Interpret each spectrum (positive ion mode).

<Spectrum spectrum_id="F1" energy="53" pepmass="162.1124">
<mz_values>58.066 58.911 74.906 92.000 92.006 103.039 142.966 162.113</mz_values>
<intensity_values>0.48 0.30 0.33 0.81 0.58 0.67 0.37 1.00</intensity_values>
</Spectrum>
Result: Best ion formula, uncertain: C7H16NO3+. Much of the strong signal is not assigned to this ion. Observed at 1148 s.

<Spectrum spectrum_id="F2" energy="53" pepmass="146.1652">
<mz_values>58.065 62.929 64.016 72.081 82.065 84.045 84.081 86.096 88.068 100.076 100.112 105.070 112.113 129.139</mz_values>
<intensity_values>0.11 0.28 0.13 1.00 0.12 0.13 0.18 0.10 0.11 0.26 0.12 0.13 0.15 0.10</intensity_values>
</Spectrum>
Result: Likely formula C7H19N3 ([M+H]+, ion C7H20N3+). The spectrum may be mixed. Observed at 1177 s.

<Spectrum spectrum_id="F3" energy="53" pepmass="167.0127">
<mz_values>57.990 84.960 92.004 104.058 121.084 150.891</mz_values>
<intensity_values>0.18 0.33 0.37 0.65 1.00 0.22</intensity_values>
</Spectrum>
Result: Reads as inorganic or metal-containing ion. A better scan would help confirm this. (p = 0.78). Observed at 1202 s.

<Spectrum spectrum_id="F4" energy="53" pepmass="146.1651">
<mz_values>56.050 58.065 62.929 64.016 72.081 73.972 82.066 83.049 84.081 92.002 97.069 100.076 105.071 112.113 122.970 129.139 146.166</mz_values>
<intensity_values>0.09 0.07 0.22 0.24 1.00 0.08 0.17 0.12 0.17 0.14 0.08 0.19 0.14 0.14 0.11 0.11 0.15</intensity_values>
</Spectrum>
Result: Likely formula C7H19N3 ([M+H]+, ion C7H20N3+). Much of the strong signal is not assigned to this ion. The spectrum may be mixed. Observed at 1234 s.

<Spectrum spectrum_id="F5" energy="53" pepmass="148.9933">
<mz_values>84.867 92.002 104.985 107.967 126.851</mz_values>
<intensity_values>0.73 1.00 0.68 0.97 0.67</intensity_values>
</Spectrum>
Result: Reads as inorganic or metal-containing ion. (p = 0.65). Observed at 1286 s.

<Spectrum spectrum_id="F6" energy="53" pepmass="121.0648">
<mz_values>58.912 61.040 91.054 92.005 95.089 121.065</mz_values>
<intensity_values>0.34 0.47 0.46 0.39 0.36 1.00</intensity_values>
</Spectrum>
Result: Best ion formula, uncertain: C8H9O+. A better scan would help confirm this. Much of the strong signal is not assigned to this ion. Observed at 1446 s.

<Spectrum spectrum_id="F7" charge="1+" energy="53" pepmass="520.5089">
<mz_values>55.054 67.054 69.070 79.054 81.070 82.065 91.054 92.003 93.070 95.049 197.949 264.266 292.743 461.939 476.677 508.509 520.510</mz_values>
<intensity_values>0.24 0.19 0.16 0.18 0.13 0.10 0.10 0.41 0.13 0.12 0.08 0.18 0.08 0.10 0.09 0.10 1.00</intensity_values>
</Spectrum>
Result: Composition C34H66NO2+; not identified further. (p = 0.98). Observed at 1491 s.
Assigned peaks: m/z 55.054 C4H7+ | m/z 67.054 C5H7+ | m/z 69.070 C5H9+ | m/z 79.054 C6H7+ | m/z 81.070 C6H9+ | m/z 82.065 C5H8N+ | m/z 91.054 C7H7+ | m/z 93.070 C7H9+ | m/z 95.049 C6H7O+ | m/z 520.510 precursor

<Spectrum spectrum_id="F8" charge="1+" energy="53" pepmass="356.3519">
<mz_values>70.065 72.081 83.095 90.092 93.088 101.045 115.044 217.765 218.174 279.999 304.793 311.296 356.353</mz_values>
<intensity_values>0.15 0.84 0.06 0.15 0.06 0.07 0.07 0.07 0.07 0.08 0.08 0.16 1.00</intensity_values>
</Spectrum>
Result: Likely formula C22H45NO2 ([M+H]+, ion C22H46NO2+). Class: Fatty Acyls. A better scan would help confirm this. (p = 0.85). Observed at 1568 s.
Assigned peaks: m/z 70.065 C4H8N+ | m/z 72.081 C4H10N+ | m/z 90.092 C4H12NO+ | m/z 311.296 C20H39O2+ (loss of C2H7N) | m/z 356.353 precursor
Candidates for C22H45NO2 [M+H]+, with the chance of each: 2-(dimethylamino)ethyl octadecanoate, CCCCCCCCCCCCCCCCCC(=O)OCCN(C)C: 15% | not listed: 85%

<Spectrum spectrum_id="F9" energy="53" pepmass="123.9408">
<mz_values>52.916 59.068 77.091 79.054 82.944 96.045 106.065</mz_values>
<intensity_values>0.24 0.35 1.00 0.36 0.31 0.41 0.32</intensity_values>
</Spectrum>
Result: No annotation. Observed at 1661 s.

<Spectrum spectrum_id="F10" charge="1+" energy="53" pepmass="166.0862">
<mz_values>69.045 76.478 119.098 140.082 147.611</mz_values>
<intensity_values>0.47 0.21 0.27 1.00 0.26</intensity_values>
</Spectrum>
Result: Best ion formula, uncertain: C9H12NO2+. Much of the strong signal is not assigned to this ion. Observed at 1681 s.

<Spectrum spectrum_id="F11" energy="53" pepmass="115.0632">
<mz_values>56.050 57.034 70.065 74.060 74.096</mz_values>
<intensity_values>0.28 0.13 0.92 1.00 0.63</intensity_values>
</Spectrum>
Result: Fragments with one fitting formula: 74.060 C3H8NO+, 70.065 C4H8N+, 57.034 C3H5O+, 56.050 C3H6N+. The spectrum may be mixed. Observed at 1684 s.

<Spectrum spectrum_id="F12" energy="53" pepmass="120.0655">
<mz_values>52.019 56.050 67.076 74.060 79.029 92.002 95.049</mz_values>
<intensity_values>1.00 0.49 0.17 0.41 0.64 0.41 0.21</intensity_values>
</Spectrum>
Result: Tentatively threonine, CC(O)C(N)C(=O)O or a related isomer (C4H9NO3, [M+H]+). (p = 0.53) The spectrum may be mixed. Observed at 1854 s.
Assigned peaks: m/z 52.019 C3H2N+ (loss of CH8O3) | m/z 56.050 C3H6N+ (loss of CH2O2 + H2O) | m/z 74.060 C3H8NO+ (loss of CH2O2)
Candidates for C4H9NO3 [M+H]+, with the chance of each: threonine, CC(O)C(N)C(=O)O: 30% | O=C(O)CNCCO: 10% | Homoserine, NC(CCO)C(=O)O: 7% | not listed: 53%

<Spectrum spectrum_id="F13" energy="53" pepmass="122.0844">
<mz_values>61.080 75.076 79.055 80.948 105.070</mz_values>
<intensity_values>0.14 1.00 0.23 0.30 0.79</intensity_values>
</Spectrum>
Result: Fragments with one fitting formula: 79.055 C6H7+. The spectrum may be mixed. Observed at 1870 s.

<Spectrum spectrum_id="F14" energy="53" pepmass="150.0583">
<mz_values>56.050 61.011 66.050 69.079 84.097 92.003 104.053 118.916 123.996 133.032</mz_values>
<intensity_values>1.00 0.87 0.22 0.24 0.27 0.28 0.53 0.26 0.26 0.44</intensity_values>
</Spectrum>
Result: Losses from the precursor: NH3 to 133.032, CH2O2 to 104.053. Fragments with one fitting formula: 56.050 C3H6N+. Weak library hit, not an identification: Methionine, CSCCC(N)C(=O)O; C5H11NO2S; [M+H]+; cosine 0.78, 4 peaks. Observed at 1934 s.

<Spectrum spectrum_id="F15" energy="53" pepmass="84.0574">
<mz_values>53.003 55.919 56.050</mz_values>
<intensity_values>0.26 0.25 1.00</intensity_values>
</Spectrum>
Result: Likely formula C3H5N3 ([M+H]+, ion C3H6N3+). The spectrum may be mixed. Observed at 1957 s.

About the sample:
Organism: Mus musculus
Acquired on: Thermo Q Exactive Orbitrap
Material: duodenum intestinal content
Treatment: vehicle (saline)
Time: 4 h after injection
Sample: sample source: Intestinal content; treatment group: Vehicle; chromatography: HILIC; Merck SeQuant ZIC-HILIC (150 x 2.1 mm, 5 µm)
Dataset: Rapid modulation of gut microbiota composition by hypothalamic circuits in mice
